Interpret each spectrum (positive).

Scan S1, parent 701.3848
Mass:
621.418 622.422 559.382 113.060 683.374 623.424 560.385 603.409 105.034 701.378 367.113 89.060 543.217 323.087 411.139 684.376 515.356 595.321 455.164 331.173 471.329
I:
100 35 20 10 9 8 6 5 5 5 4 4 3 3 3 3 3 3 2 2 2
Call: Losses from the precursor: HPO3 to 621.418. Low-mass fragments fit 113.060 C6H9O2+. Retention 928 s.

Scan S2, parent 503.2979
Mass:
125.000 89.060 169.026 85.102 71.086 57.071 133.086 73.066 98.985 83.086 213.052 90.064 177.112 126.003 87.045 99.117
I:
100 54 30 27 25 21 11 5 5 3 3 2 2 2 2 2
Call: [M+H]+ of C22H47O10P; a weak lead is CCCCCCCCCCOCCOCCOCCOCCOCCOCCOP(=O)(O)O or something close to it. Estimated probability 0.59. Retention 928 s.
Fragment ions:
- 57.071 C4H9+
- 71.086 C5H11+
- 73.066 C4H9O+
- 85.102 C6H13+
- 89.060 C4H9O2+
- 98.985 H4O4P+
- 125.000 C2H6O4P+
- 169.026 C4H10O5P+
Structure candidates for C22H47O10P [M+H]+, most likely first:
- CCCCCCCCCCOCCOCCOCCOCCOCCOCCOP(=O)(O)O (59%)
- not listed (41%)

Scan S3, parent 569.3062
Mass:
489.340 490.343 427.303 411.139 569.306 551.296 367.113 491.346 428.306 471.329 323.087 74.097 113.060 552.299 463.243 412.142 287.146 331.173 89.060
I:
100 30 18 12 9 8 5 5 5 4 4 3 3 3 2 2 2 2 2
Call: Best ion formula, uncertain: C24H51NaO11P+. Estimated probability 0.70. Retention 928 s.
Fragment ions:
- 367.113 C12H25NaO9P+
- 411.139 C14H29NaO10P+ (loss of C10H22O)
- 427.303 C22H44NaO6+ (loss of C2H7O5P)
- 471.329 C24H48NaO7+ (loss of H3PO4)
- 489.340 C24H50NaO8+ (loss of HPO3)
- 551.296 C24H49NaO10P+ (loss of H2O)
- 569.306 precursor
Structure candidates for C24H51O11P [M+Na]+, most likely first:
- CCCCCCCCCCOCCOCCOCCOCCOCCOCCOCCOP(=O)(O)O (in silico) (16%)
- not listed (84%)

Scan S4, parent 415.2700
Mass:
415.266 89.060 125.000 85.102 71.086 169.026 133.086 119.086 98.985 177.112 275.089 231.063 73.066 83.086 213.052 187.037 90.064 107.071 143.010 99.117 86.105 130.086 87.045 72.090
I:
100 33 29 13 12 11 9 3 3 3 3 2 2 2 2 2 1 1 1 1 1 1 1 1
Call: Low-mass fragments fit 119.086 C9H11+, 89.060 C4H9O2+, 85.102 C6H13+, 83.086 C6H11+, 73.066 C4H9O+, 71.086 C5H11+. Commonly read as 89.060 (polyethylene glycol unit), though other structures fit. Retention 929 s.

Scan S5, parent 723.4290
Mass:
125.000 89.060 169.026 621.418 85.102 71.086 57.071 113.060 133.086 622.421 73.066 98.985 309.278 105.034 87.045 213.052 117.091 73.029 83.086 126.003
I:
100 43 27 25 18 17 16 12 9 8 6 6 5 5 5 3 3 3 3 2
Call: Low-mass fragments fit 89.060 C4H9O2+, 85.102 C6H13+, 73.066 C4H9O+, 71.086 C5H11+, 57.071 C4H9+. Commonly read as 89.060 (polyethylene glycol unit), though other structures fit. Retention 929 s.

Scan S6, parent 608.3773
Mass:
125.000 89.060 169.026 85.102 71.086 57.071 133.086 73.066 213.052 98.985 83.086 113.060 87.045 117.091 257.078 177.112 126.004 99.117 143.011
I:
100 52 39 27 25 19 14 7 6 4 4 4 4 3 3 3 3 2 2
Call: C26H59NO12P+; most likely C26H55O12P as [M+NH4]+. No structure assigned. Estimated probability 0.78. Retention 933 s.
Fragment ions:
- 57.071 C4H9+
- 71.086 C5H11+
- 73.066 C4H9O+
- 83.086 C6H11+
- 85.102 C6H13+
- 89.060 C4H9O2+
- 98.985 H4O4P+
- 125.000 C2H6O4P+
- 169.026 C4H10O5P+
- 213.052 C6H14O6P+
Structure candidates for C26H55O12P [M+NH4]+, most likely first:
- CCCCCCCCCCOCCOCCOCCOCCOCCOCCOCCOCCOP(=O)(O)O (in silico) (14%)
- not listed (86%)

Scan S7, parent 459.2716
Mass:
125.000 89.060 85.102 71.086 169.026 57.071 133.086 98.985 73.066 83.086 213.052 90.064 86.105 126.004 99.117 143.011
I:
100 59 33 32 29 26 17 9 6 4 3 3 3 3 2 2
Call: Best ion formula, uncertain: C20H44O9P+. Estimated probability 0.83. Retention 935 s.
Fragment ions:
- 57.071 C4H9+
- 71.086 C5H11+
- 73.066 C4H9O+
- 83.086 C6H11+
- 85.102 C6H13+
- 89.060 C4H9O2+
- 98.985 H4O4P+
- 125.000 C2H6O4P+
- 169.026 C4H10O5P+

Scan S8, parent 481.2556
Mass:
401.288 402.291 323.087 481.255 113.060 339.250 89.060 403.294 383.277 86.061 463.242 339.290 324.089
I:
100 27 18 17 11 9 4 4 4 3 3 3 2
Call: [M+Na]+ of C20H43O9P; a weak lead is CCCCCCCCCCOCCOCCOCCOCCOCCOP(=O)(O)O or something close to it. Class: Organic phosphoric acids and derivatives. Estimated probability 0.63. Retention 944 s.
Fragment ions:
- 89.060 C4H9O2+
- 113.060 C6H9O2+
- 323.087 C10H21NaO8P+ (loss of C10H22O)
- 339.250 C18H36NaO4+ (loss of C2H7O5P)
- 401.288 C20H42NaO6+ (loss of HPO3)
- 481.255 precursor
Structure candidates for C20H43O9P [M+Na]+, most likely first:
- CCCCCCCCCCOCCOCCOCCOCCOCCOP(=O)(O)O (63%)
- not listed (37%)

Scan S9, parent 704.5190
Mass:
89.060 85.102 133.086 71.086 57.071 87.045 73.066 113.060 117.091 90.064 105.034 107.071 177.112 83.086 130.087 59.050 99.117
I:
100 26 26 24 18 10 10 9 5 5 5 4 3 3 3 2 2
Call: [M+NH4]+ of C34H70O13; a weak lead is CCCCCCCCCCOCCOCCOCCOCCOCCOCCOCCOCCOCCOCCOCCOCCO or something close to it. Class: Organooxygen compounds. Estimated probability 0.57. Retention 946 s.
Fragment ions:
- 57.071 C4H9+
- 71.086 C5H11+
- 73.066 C4H9O+
- 85.102 C6H13+
- 87.045 C4H7O2+
- 89.060 C4H9O2+
- 105.034 C7H5O+
- 113.060 C6H9O2+
- 117.091 C6H13O2+
Structure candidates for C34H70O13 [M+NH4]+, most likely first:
- CCCCCCCCCCOCCOCCOCCOCCOCCOCCOCCOCCOCCOCCOCCOCCO (57%)
- not listed (43%)

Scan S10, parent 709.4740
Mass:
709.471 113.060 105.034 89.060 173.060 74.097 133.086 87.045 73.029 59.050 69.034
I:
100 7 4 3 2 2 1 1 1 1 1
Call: [M+Na]+ of C34H70O13; a weak lead is CCCCCCCCCCOCCOCCOCCOCCOCCOCCOCCOCCOCCOCCOCCOCCO or something close to it. Class: Organooxygen compounds. This ion alone may not settle the call. Estimated probability 0.51. Retention 946 s.
Fragment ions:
- 59.050 C3H7O+
- 69.034 C4H5O+
- 73.029 C3H5O2+
- 87.045 C4H7O2+
- 89.060 C4H9O2+
- 105.034 C7H5O+
- 113.060 C6H9O2+
- 173.060 C11H9O2+
- 709.471 precursor

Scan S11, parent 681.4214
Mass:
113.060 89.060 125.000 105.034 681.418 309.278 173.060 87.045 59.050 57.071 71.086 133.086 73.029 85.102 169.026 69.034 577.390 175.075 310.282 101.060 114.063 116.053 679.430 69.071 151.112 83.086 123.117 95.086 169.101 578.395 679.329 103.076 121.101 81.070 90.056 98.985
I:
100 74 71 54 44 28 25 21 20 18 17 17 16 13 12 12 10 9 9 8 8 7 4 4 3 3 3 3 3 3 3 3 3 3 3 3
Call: Low-mass fragments fit 113.060 C6H9O2+, 101.060 C5H9O2+, 89.060 C4H9O2+, 87.045 C4H7O2+, 85.102 C6H13+, 73.029 C3H5O2+, 71.086 C5H11+, 69.034 C4H5O+, 59.050 C3H7O+, 57.071 C4H9+. Commonly read as 89.060 (polyethylene glycol unit), though other structures fit. Retention 954 s.

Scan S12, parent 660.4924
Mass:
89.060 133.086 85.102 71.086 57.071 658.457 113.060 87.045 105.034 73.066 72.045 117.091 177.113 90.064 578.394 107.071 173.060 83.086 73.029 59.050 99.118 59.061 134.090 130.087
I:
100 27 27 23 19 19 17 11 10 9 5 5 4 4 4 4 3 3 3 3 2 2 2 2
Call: [M+NH4]+ of C32H66O12; a weak lead is CCCCCCCCCCOCCOCCOCCOCCOCCOCCOCCOCCOCCOCCOCCO or something close to it. Class: Organooxygen compounds. Estimated probability 0.58. Retention 956 s.
Fragment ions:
- 57.071 C4H9+
- 71.086 C5H11+
- 73.066 C4H9O+
- 85.102 C6H13+
- 87.045 C4H7O2+
- 89.060 C4H9O2+
- 105.034 C7H5O+
- 113.060 C6H9O2+
- 117.091 C6H13O2+
- 177.113 C8H17O4+
Structure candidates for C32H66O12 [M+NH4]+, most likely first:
- CCCCCCCCCCOCCOCCOCCOCCOCCOCCOCCOCCOCCOCCOCCO (58%)
- not listed (42%)

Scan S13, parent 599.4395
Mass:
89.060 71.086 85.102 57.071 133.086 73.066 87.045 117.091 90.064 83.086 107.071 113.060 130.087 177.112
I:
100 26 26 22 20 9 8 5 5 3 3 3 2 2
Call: [M+H]+ of C30H62O11; a weak lead is CCCCCCCCCCOCCOCCOCCOCCOCCOCCOCCOCCOCCOCCO or something close to it. Estimated probability 0.60. Retention 957 s.
Fragment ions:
- 57.071 C4H9+
- 71.086 C5H11+
- 73.066 C4H9O+
- 85.102 C6H13+
- 87.045 C4H7O2+
- 89.060 C4H9O2+
- 117.091 C6H13O2+
Structure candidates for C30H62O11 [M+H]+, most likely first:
- CCCCCCCCCCOCCOCCOCCOCCOCCOCCOCCOCCOCCOCCO (60%)
- CCCCCCC(CCC)OCCOCCOCCOCCOCCOCCOCCOCCOCCOCCO (3%)
- not listed (37%)

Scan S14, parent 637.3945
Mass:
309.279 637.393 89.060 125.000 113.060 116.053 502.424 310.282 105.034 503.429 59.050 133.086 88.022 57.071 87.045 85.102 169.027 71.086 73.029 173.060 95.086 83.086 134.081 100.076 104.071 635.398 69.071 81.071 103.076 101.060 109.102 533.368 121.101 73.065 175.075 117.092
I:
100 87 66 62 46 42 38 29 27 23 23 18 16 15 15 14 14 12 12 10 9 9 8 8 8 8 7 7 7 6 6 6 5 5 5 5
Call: C30H62KO11+; most likely C30H62O11 as [M+K]+. No structure assigned. This ion alone may not settle the call. Estimated probability 0.71. Retention 958 s.
Fragment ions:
- 57.071 C4H9+
- 59.050 C3H7O+
- 69.071 C5H9+
- 71.086 C5H11+
- 73.029 C3H5O2+
- 73.065 C4H9O+
- 81.071 C6H9+
- 83.086 C6H11+
- 85.102 C6H13+
- 87.045 C4H7O2+
- 89.060 C4H9O2+
- 95.086 C7H11+
- 101.060 C5H9O2+
- 103.076 C5H11O2+
- 105.034 C7H5O+
- 109.102 C8H13+
- 113.060 C6H9O2+
- 117.092 C6H13O2+
- 121.101 C9H13+
- 125.000 C4H6KO2+
- 169.027 C6H10KO3+
- 173.060 C11H9O2+
- 175.075 C11H11O2+
- 309.279 C20H37O2+
- 533.368 C28H53O9+ (loss of C2H9KO2)
- 637.393 precursor

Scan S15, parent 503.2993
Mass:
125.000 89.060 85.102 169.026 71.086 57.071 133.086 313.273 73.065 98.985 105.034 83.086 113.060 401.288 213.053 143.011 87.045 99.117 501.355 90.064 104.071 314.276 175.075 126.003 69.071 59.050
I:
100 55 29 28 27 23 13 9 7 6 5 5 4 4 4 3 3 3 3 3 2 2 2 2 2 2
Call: [M+H]+ of C22H47O10P; a weak lead is CCCCCCCCCCOCCOCCOCCOCCOCCOCCOP(=O)(O)O or something close to it. Estimated probability 0.58. Retention 962 s.
Fragment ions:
- 57.071 C4H9+
- 71.086 C5H11+
- 73.065 C4H9O+
- 83.086 C6H11+
- 85.102 C6H13+
- 89.060 C4H9O2+
- 98.985 H4O4P+
- 105.034 C7H5O+
- 113.060 C6H9O2+
- 125.000 C2H6O4P+
- 169.026 C4H10O5P+
Structure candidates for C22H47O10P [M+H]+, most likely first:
- CCCCCCCCCCOCCOCCOCCOCCOCCOCCOP(=O)(O)O (58%)
- not listed (42%)

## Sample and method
Source: Theonella swinhoei
Mass spectrometer: Q Exactive
Study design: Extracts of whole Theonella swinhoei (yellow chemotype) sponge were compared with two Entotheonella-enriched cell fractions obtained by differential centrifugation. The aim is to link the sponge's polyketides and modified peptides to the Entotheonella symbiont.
Strain: yellow chemotype
Title: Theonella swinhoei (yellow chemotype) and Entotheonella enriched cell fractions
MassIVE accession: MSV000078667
